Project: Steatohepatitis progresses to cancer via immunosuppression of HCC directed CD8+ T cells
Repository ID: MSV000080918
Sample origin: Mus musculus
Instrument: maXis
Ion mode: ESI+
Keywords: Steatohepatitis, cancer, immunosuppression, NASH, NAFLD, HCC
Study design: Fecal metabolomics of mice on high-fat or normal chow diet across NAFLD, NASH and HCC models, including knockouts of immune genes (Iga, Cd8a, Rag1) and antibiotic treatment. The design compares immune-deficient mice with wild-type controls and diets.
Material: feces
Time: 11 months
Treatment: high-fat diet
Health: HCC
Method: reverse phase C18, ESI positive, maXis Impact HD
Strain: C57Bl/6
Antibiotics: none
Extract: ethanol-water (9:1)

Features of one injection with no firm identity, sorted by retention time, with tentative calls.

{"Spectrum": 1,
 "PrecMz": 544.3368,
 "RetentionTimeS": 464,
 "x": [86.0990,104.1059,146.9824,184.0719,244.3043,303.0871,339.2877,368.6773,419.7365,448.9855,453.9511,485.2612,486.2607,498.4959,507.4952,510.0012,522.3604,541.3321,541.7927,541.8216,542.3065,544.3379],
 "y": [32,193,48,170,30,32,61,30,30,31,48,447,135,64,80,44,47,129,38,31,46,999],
 "assignment": ["","C5H14NO+","","","","","C21H39O3+","","","","","C23H43NaO7P+ (C3H9N lost)","","","","","","","","","","C26H52NNaO7P+ precursor"]}
Probably LPC 18:1, C26H52NO7P, as [M+Na]+. Estimated probability 0.74.

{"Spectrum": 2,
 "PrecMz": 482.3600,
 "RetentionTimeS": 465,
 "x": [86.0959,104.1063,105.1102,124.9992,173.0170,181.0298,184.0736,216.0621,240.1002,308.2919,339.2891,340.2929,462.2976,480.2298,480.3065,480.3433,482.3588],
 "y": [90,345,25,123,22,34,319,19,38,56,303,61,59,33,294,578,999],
 "assignment": ["C5H12N+","C5H14NO+","","C2H6O4P+","","","C5H15NO4P+","","","","C21H39O3+","","","","","","C24H53NO6P+ precursor"]}
The ion is C24H53NO6P+. Estimated probability 1.00.

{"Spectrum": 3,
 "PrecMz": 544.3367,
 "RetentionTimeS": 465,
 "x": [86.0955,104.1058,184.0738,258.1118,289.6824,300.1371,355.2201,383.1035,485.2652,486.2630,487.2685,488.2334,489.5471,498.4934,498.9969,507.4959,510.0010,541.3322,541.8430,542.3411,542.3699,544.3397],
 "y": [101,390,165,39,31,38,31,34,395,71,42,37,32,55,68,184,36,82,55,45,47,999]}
Fragments with one fitting formula: 86.0955 C5H12N+.

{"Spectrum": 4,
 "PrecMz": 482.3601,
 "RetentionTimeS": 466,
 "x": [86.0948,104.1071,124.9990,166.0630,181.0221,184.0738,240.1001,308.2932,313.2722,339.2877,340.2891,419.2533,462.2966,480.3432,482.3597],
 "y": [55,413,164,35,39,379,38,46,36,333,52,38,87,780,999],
 "assignment": ["","C5H14NO+","C2H6O4P+","C5H13NO3P+","","C5H15NO4P+","","","C19H37O3+","C21H39O3+","","","","","C24H53NO6P+ precursor"]}
Probably LPC O-16:0, C24H52NO6P, as [M+H]+. Estimated probability 0.73.

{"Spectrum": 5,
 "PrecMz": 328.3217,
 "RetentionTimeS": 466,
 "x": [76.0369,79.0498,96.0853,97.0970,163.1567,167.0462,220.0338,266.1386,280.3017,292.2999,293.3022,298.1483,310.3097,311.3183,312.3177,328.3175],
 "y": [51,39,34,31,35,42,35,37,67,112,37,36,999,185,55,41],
 "assignment": ["","","","","","","","","","C20H38N+ (2 H2O lost)","","","C20H40NO+ (H2O lost)","","","C20H42NO2+ precursor"]}
Ion formula probably C20H42NO2+. Estimated probability 0.63.

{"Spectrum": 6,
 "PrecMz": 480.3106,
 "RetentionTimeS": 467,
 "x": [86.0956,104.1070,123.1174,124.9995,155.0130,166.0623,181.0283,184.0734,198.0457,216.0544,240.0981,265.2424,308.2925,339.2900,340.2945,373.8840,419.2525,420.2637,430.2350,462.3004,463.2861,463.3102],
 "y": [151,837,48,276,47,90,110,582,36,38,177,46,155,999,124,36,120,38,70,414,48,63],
 "assignment": ["C5H12N+","C5H14NO+","C9H15+","C2H6O4P+","","C5H13NO3P+","","C5H15NO4P+","","","C8H19NO5P+","","C20H38NO+","","","","","","","","",""]}
The ion is C23H47NO7P+. Estimated probability 1.00.

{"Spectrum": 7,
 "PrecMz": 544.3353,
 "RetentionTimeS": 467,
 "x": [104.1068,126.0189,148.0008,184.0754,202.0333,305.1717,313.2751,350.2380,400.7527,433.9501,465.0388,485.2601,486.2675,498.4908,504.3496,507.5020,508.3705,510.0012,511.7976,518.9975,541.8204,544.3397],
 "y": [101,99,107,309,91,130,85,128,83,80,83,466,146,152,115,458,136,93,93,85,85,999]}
Losses from the precursor: C3H9N to 485.2601. Fragments with one fitting formula: 126.0189 C5H4NO3+, 104.1068 C5H14NO+.

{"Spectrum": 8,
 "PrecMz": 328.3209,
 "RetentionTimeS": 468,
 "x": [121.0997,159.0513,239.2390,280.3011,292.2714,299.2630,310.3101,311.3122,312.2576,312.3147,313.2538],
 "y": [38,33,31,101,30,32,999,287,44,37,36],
 "assignment": ["","","","","","","C20H40NO+ (H2O lost)","","","",""]}
C20H42NO2+; most likely C20H41NO2 as [M+H]+. No structure assigned. Estimated probability 0.78.
Candidates for C20H41NO2 [M+H]+, with the chance of each: N,N-Dimethylsphingosine, CCCCCCCCCCCCCC=CC(O)C(CO)N(C)C 0.12 | 2-(methylamino)nonadec-4-ene-1,3-diol, CCCCCCCCCCCCCCC=CC(O)C(CO)NC 0.04 | not listed 0.84

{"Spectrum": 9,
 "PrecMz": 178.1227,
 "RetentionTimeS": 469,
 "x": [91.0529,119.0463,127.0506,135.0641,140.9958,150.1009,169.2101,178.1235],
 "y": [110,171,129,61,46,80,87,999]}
Ion formula probably C11H16NO+.

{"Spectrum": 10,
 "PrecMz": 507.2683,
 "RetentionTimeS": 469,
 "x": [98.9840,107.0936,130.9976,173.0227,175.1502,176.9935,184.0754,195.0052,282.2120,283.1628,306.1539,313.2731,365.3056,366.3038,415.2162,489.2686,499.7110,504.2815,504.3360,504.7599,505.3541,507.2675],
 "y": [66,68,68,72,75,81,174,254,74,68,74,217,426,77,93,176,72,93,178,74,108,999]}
Not annotated.

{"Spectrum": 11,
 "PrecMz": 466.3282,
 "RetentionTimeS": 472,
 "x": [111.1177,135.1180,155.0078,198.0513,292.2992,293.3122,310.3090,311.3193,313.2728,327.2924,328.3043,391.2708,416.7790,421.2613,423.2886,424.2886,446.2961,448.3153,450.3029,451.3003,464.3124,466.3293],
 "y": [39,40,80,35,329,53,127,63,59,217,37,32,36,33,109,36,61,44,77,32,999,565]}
The ion is C23H49NO6P+. A better scan would help confirm this.

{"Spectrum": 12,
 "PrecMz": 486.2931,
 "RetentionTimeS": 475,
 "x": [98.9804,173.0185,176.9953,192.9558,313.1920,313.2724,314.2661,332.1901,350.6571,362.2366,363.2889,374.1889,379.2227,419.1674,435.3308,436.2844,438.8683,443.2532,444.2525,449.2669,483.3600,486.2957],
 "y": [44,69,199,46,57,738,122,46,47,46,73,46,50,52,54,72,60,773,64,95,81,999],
 "assignment": ["","","","","C17H30O3P+","C19H37O3+","","","","","","","","","","","","C21H41NaO6P+ (C2H5N lost)","","","","C23H46NNaO6P+ precursor"]}
A weak lead: LPE O-18:2, C23H46NO6P, [M+Na]+. A better scan would help confirm this. Estimated probability 0.52.

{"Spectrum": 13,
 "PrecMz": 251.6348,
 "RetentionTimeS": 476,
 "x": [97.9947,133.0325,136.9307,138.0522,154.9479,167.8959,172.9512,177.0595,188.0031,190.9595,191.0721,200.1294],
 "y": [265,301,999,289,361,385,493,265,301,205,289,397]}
Likely inorganic or metal-containing ion. A better scan would help confirm this. Estimated probability 0.78.

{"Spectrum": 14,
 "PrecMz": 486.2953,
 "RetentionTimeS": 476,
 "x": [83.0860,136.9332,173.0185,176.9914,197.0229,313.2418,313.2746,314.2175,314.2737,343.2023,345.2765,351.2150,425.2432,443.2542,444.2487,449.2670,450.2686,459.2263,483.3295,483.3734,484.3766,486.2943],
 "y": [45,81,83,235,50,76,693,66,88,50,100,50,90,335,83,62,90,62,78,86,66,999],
 "assignment": ["C6H11+","","","C3H7NaO5P+","","","C22H35N+•","","","C18H32O4P+","C21H38NaO2+","","C21H39NaO5P+ (C2H7NO lost)","","C20H40NNaO6P+ (C3H6 lost)","","","","","","","C23H46NNaO6P+ precursor"]}
Ion formula probably C23H46NNaO6P+. Likely class: Glycerophospholipids. Estimated probability 0.76.

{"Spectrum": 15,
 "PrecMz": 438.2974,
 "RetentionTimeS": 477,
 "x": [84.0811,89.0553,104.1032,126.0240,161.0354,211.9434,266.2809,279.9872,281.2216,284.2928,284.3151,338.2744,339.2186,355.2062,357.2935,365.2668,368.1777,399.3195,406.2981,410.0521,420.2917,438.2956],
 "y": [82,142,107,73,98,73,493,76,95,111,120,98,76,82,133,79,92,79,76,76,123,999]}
The ion is C23H45KNO4+. Another ion of the same compound would help confirm this.

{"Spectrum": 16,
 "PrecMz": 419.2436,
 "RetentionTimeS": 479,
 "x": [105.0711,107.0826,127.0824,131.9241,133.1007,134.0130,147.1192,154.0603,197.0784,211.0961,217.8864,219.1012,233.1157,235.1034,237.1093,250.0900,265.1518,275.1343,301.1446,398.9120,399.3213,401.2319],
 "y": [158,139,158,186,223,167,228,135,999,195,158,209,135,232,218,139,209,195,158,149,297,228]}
Ion formula probably C24H35O6+. A better scan would help confirm this. Some main peaks are unassigned, so the spectrum may be mixed.

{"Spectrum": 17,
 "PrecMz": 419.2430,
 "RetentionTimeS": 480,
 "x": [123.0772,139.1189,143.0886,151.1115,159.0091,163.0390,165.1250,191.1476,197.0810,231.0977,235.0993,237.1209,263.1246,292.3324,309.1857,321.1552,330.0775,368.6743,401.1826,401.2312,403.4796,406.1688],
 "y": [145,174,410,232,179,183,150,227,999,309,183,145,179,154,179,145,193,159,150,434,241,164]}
Ion formula probably C24H35O6+. Some main peaks are unassigned, so the spectrum may be mixed.

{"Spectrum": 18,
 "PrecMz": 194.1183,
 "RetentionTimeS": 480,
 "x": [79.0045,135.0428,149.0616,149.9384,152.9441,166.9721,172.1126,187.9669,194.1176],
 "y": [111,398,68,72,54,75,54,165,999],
 "assignment": ["C4HNO+•","C8H7O2+ (C3H9N lost)","","","","","","","C11H16NO2+ precursor"]}
C11H16NO2+; most likely C11H15NO2 as [M+H]+. No structure assigned. A better scan would help confirm this. Estimated probability 0.81.

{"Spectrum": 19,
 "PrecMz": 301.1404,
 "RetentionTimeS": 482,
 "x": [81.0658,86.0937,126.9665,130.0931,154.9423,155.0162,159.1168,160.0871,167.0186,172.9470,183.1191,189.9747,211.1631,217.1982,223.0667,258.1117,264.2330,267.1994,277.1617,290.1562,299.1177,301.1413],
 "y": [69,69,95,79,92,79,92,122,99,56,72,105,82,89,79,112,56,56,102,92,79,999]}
The ion is C16H22NaO4+. Another ion of the same compound would help confirm this.

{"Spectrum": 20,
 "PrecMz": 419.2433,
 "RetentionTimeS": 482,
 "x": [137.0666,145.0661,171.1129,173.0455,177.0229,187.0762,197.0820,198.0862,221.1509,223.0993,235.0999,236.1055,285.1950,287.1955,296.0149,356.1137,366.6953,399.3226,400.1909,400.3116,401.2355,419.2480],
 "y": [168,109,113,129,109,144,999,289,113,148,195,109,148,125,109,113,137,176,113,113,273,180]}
The ion is C24H35O6+. A better scan would help confirm this. Some main peaks are unassigned, so the spectrum may be mixed.

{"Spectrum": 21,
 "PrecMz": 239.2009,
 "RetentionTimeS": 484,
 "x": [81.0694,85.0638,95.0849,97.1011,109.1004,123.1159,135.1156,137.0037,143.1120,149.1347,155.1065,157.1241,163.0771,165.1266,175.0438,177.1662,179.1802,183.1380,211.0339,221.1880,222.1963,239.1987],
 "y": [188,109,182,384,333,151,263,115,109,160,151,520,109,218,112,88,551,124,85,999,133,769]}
The ion is C15H27O2+.

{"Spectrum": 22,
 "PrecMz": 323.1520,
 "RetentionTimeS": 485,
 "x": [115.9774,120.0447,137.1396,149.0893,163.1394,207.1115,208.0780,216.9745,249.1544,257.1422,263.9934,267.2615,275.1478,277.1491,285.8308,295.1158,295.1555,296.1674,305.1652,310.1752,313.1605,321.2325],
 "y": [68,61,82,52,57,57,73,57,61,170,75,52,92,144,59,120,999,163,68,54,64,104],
 "assignment": ["","C7H6NO+","","","","C11H15N2O2+","","","","","","","","","","","C16H24ClN2O+ (CO lost)","","","","",""]}
Ion formula probably C17H24ClN2O2+. Estimated probability 0.55.
